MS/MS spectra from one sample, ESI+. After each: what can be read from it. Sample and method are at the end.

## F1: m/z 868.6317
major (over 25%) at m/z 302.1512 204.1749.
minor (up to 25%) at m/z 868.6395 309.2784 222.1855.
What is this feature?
Tentative composition C43H91NNaO14+. Another ion of the same compound would help confirm this. Estimated probability 0.81. RT 347 s.
Peak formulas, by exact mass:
- 204.1749 C14H22N+
- 222.1855 C14H24NO+
- 868.6395 C43H91NNaO14+ (precursor)

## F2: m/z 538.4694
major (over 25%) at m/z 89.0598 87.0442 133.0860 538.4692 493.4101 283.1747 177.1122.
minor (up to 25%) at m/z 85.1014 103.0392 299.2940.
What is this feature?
Ion C29H64NO7+, likely [M+NH4]+ of C29H60O7; structure open. This scan alone may not settle the call. Estimated probability 0.72. RT 351 s.
Candidates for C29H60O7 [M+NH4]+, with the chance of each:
- CCCCCCCCCCCCCCOCC(C)OCC(C)OCC(C)OCCOCCOCCO (29%)
- CCCCCCCCCCCCCCCOCC(C)OCC(C)OCCOCCOCCOCCO (3%)
- not listed (68%)
Peak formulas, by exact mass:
- 85.1014 C6H13+
- 87.0442 C4H7O2+
- 103.0392 C4H7O3+
- 283.1747 C12H27O7+
- 493.4101 C27H57O7+ loss of C2H7N
- 538.4692 C29H64NO7+ (precursor)

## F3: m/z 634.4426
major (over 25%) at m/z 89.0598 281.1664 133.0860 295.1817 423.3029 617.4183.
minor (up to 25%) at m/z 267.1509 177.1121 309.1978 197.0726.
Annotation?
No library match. Formula: undetermined. Losses from the precursor: NH3 to 617.4183. By mass alone: 89.0598 C4H9O2+. Possible markers: 89.0598 (polyethylene glycol unit). RT 363 s.

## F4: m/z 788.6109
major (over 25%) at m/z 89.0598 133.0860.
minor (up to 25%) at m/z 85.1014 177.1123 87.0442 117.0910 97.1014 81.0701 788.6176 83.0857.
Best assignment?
Tentatively CCCCCCCCCCCCCCCCOCCOCCOCCOCCOCCOCCOCCOCCOCCOCCOCCOCCO or a related isomer (C40H82O13, [M+NH4]+). Likely class: Organooxygen compounds. Estimated probability 0.52. RT 355 s.
Candidates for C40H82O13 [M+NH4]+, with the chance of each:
- CCCCCCCCCCCCCCCCOCCOCCOCCOCCOCCOCCOCCOCCOCCOCCOCCOCCO (38%)
- CCCCCCCCC(CCCCCC)COCCOCCOCCOCCOCCOCCOCCOCCOCCOCCOCCOCCO (5%)
- CCCCCCCCCCCCC(CC)COCCOCCOCCOCCOCCOCCOCCOCCOCCOCCOCCOCCO (4%)
- not listed (53%)
Peak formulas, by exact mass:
- 81.0701 C6H9+
- 83.0857 C6H11+
- 85.1014 C6H13+
- 87.0442 C4H7O2+
- 89.0598 C4H9O2+
- 97.1014 C7H13+
- 117.0910 C6H13O2+
- 133.0860 C6H13O3+
- 177.1123 C8H17O4+
- 788.6176 C40H86NO13+ (precursor)

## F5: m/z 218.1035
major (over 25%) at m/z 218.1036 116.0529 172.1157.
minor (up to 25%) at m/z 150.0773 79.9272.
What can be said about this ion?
Tentative composition C10H20NS2+. Estimated probability 0.62. RT 358 s.
Peak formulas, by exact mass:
- 116.0529 C5H10NS+
- 172.1157 C9H18NS+ loss of CH2S
- 218.1036 C10H20NS2+ (precursor)

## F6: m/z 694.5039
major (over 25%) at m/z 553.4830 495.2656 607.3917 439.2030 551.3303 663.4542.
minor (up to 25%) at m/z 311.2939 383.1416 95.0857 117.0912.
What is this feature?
The ion is C36H73NO9P+. This scan alone may not settle the call. RT 356 s.

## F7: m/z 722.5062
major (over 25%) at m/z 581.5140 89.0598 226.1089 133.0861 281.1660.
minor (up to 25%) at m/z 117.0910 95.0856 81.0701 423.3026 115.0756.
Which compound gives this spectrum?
Tentative composition C37H72NO12+. The call may need more than this one scan. Estimated probability 0.57. RT 364 s.
Peak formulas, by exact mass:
- 81.0701 C6H9+
- 89.0598 C4H9O2+
- 95.0856 C7H11+
- 115.0756 C6H11O2+
- 117.0910 C6H13O2+
- 133.0861 C6H13O3+
- 226.1089 C11H16NO4+
- 581.5140 C36H69O5+

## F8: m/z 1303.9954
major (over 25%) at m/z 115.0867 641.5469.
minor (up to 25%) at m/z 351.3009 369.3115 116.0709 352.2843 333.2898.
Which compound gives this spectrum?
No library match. Formula: undetermined. By mass alone: 116.0709 C5H10NO2+, 115.0867 C5H11N2O+. RT 353 s.

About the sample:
Species: Amycolatopsis
Acquired on: Q-Exactive
Preparation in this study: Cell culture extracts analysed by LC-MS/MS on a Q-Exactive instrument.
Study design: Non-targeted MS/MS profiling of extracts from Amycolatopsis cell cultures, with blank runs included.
Material: cell culture extract
Method: Q-Exactive LC-MS/MS
Dataset: Amycolatopsis Extracts
